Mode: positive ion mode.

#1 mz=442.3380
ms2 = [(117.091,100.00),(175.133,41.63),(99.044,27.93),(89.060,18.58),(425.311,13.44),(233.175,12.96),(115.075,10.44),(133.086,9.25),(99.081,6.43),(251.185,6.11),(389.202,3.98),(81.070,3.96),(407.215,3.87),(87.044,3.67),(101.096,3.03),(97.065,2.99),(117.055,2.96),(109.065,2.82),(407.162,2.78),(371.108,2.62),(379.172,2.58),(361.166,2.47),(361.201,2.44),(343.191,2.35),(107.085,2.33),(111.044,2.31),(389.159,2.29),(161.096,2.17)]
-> Tentatively PPG (7), CC(O)COC(C)COC(C)COC(C)COC(C)COC(C)COC(C)CO or a related isomer (C21H44O8, [M+NH4]+). Confidence 0.56. RT 7.1 min.
Possible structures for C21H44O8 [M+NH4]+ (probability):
- PPG (7), CC(O)COC(C)COC(C)COC(C)COC(C)COC(C)COC(C)CO 0.08
- OCCCOCCCOCCCOCCCOCCCOCCCOCCCO 0.03
- something else 0.89
Peak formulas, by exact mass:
- 89.060 C4H9O2+
- 99.044 C5H7O2+
- 99.081 C6H11O+
- 115.075 C6H11O2+
- 117.091 C6H13O2+
- 133.086 C6H13O3+
- 175.133 C9H19O3+
- 233.175 C12H25O4+
- 251.185 C12H27O5+ (C9H21NO3 lost)
- 425.311 C21H45O8+ (NH3 lost)

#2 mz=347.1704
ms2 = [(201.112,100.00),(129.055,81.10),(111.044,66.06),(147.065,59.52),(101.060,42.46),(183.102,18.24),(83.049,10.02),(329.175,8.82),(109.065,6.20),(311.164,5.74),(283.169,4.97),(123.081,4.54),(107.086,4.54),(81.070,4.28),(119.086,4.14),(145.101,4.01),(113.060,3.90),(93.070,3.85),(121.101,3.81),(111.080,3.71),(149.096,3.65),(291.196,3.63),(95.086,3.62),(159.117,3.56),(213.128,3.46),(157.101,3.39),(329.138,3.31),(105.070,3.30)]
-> Likely formula C16H26O8 ([M+H]+, ion C16H27O8+). Confidence 0.89. RT 7.2 min.
Possible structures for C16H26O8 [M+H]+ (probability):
- 6-[4-(5-carboxypentanoyloxy)butoxy]-6-oxohexanoic acid, O=C(O)CCCCC(=O)OCCCCOC(=O)CCCCC(=O)O 0.41
- 6-[3-(5-carboxypentanoyloxy)butoxy]-6-oxohexanoic acid, CC(CCOC(=O)CCCCC(=O)O)OC(=O)CCCCC(=O)O 0.15
- CC(COC(=O)CCCCC(=O)O)COC(=O)CCCCC(=O)O 0.05
- something else 0.39
Peak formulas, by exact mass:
- 81.070 C6H9+
- 83.049 C5H7O+
- 101.060 C5H9O2+
- 107.086 C8H11+
- 109.065 C7H9O+
- 111.044 C6H7O2+
- 119.086 C9H11+
- 123.081 C8H11O+
- 145.101 C11H13+
- 183.102 C10H15O3+ (C6H12O5 lost)
- 201.112 C10H17O4+ (C6H10O4 lost)

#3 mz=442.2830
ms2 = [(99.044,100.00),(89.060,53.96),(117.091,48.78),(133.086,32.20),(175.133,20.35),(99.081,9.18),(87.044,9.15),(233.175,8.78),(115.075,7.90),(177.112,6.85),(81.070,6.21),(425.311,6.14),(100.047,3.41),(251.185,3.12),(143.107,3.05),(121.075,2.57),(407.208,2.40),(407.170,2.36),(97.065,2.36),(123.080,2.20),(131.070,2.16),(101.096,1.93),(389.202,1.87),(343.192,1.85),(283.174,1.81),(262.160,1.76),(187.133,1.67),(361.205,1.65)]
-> Small ions: 133.086 C6H13O3+, 117.091 C6H13O2+, 115.075 C6H11O2+, 99.081 C6H11O+, 99.044 C5H7O2+, 89.060 C4H9O2+, 87.044 C4H7O2+, 81.070 C6H9+. Candidate ion formulas, none certain: C20H44NO7S+ (score 0.10, explains 87%). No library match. RT 7.2 min.

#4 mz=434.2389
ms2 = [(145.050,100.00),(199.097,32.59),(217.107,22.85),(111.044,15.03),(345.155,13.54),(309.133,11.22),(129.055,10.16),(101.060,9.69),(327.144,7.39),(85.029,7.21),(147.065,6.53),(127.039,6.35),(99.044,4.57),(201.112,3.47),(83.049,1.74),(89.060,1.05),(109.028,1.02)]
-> Likely formula C20H32O9 ([M+NH4]+, ion C20H36NO9+). Confidence 0.87. RT 7.2 min.
Peak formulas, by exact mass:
- 85.029 C4H5O2+
- 99.044 C5H7O2+
- 101.060 C5H9O2+
- 111.044 C6H7O2+
- 127.039 C6H7O3+
- 145.050 C6H9O4+
- 199.097 C10H15O4+
- 217.107 C10H17O5+
- 345.155 C16H25O8+ (C4H11NO lost)

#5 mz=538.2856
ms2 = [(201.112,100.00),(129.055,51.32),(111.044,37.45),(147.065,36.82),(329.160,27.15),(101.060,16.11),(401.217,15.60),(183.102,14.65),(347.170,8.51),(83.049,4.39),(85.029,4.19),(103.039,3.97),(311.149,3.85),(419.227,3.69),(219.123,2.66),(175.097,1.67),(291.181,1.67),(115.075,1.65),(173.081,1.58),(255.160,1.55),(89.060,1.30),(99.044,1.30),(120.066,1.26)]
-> Ion formula probably C24H44NO12+. Confidence 0.75. RT 7.3 min.
Peak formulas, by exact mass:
- 83.049 C5H7O+
- 85.029 C4H5O2+
- 101.060 C5H9O2+
- 111.044 C6H7O2+
- 183.102 C10H15O3+
- 201.112 C10H17O4+
- 329.160 C16H25O7+
- 347.170 C16H27O8+ (C8H17NO4 lost)
- 401.217 C20H33O8+ (C4H11NO4 lost)

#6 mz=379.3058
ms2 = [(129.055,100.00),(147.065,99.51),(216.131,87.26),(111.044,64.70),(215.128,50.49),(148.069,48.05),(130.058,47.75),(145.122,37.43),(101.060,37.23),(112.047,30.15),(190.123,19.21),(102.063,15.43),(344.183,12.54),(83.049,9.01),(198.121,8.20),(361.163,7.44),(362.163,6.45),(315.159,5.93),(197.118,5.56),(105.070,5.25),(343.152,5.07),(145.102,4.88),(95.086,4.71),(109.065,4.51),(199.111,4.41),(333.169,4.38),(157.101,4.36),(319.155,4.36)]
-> Small ions: 145.122 C8H17O2+, 111.044 C6H7O2+, 105.070 C8H9+, 101.060 C5H9O2+, 83.049 C5H7O+. No formula scored well. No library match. RT 7.3 min.

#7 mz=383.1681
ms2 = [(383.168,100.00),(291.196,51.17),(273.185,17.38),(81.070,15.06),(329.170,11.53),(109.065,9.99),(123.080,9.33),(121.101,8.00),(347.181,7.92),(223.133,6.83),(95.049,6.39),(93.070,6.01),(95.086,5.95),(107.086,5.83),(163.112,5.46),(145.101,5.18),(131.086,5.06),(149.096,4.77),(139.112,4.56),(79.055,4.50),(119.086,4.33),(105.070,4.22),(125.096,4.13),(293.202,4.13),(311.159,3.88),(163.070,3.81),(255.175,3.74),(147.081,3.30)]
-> Composition C17H28NaO8+; not identified further. Another ion of the same compound would help confirm this. RT 7.3 min.

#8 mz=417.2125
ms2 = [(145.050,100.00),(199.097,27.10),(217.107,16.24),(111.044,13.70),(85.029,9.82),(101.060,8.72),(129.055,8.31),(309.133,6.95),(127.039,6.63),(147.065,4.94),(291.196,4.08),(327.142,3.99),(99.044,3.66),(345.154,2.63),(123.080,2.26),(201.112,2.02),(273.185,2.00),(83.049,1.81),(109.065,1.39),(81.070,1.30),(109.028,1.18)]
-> Ion formula probably C20H33O9+. Confidence 0.89. RT 7.3 min.
Peak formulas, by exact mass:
- 85.029 C4H5O2+
- 101.060 C5H9O2+
- 111.044 C6H7O2+
- 127.039 C6H7O3+
- 145.050 C6H9O4+
- 199.097 C10H15O4+
- 217.107 C10H17O5+
- 291.196 C18H27O3+ (C2H6O6 lost)

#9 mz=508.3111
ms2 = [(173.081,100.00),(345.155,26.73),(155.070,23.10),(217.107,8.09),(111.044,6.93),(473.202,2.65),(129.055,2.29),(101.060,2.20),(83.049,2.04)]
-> Small ions: 173.081 C8H13O4+, 155.070 C8H11O3+, 111.044 C6H7O2+. No formula scored well. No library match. RT 7.3 min.

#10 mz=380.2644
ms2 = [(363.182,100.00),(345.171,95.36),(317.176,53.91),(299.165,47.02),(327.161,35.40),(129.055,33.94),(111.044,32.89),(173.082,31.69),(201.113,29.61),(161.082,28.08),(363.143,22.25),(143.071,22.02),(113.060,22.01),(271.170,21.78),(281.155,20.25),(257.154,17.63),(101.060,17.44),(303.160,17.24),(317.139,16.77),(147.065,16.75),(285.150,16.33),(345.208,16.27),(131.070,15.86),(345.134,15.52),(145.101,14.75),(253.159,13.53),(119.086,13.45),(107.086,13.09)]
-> Composition C18H38NO7+; not identified further. A better scan would help confirm this. Much of the strong signal is not assigned to this ion. RT 7.4 min.

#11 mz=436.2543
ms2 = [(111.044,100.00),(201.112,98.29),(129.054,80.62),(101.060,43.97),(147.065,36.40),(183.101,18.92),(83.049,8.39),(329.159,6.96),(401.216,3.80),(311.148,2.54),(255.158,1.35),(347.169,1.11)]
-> [M+NH4]+ of C20H34O9; best candidate, uncertain: (AA-BD)2 linear, O=C(O)CCCCC(=O)OCCCCOC(=O)CCCCC(=O)OCCCCO. Class: Hydroxy acids and derivatives. Confidence 0.63. RT 7.4 min.
Possible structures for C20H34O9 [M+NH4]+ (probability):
- (AA-BD)2 linear, O=C(O)CCCCC(=O)OCCCCOC(=O)CCCCC(=O)OCCCCO 0.63
- something else 0.37
Peak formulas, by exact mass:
- 83.049 C5H7O+
- 101.060 C5H9O2+
- 111.044 C6H7O2+
- 183.101 C10H15O3+
- 201.112 C10H17O4+

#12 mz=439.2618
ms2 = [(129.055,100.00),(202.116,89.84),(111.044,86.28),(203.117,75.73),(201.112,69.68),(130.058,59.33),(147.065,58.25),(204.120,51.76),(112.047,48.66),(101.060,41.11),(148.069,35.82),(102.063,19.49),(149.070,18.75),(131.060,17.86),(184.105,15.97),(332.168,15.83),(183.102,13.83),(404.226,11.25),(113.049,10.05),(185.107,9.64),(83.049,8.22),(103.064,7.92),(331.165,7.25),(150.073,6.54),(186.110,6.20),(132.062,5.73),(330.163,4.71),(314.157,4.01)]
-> Mass differences fit H2O + NH3 to 404.226. Small ions: 111.044 C6H7O2+, 101.060 C5H9O2+, 83.049 C5H7O+. No formula scored well. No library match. RT 7.4 min.

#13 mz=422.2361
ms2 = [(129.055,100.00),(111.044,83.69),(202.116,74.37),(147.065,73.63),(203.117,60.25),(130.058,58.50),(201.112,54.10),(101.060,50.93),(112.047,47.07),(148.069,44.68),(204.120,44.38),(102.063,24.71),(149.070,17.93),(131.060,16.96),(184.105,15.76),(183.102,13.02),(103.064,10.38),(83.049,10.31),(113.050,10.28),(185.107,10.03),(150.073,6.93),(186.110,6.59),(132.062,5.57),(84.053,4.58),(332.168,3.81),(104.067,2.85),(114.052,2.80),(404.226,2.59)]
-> Small ions: 111.044 C6H7O2+, 101.060 C5H9O2+, 83.049 C5H7O+. No formula scored well. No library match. RT 7.5 min.

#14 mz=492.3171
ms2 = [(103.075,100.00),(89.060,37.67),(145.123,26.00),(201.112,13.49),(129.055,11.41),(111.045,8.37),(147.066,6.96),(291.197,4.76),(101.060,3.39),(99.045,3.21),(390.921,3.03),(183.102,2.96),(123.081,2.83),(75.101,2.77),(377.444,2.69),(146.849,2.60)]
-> Candidate ion formulas, none certain: C24H46NO9+ (score 0.85, explains 73%). Assuming C24H46NO9+: peaks explained: 201.112 C10H17O4+, 145.123 C8H17O2+, 111.045 C6H7O2+, 103.075 C5H11O2+, 89.060 C4H9O2+. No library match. RT 7.5 min.

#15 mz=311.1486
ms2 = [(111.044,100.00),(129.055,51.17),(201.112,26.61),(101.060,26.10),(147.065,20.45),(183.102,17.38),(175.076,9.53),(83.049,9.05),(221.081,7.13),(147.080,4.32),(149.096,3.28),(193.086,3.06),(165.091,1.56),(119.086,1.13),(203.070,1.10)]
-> Ion formula probably C16H23O6+. A better scan would help confirm this. Confidence 0.75. RT 7.5 min.
Possible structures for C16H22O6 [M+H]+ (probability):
- COC(=O)CCc1oc(CCCC(C)=O)c(C)c1C(=O)OC 0.11
- something else 0.89
Peak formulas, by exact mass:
- 83.049 C5H7O+
- 101.060 C5H9O2+
- 111.044 C6H7O2+
- 175.076 C11H11O2+ (C5H12O4 lost)
- 183.102 C10H15O3+ (C6H8O3 lost)
- 201.112 C10H17O4+ (C6H6O2 lost)
- 221.081 C12H13O4+ (C4H10O2 lost)

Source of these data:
Source given for the study: environmental samples
MS platform: Q Exactive
Preparation in this study: Seawater filtered at 0.22 µm, acidified to pH<2, extracted on Bond Elut PPL cartridges, resuspended; LC-MS/MS on Q Exactive; features processed in MZmine3.
Study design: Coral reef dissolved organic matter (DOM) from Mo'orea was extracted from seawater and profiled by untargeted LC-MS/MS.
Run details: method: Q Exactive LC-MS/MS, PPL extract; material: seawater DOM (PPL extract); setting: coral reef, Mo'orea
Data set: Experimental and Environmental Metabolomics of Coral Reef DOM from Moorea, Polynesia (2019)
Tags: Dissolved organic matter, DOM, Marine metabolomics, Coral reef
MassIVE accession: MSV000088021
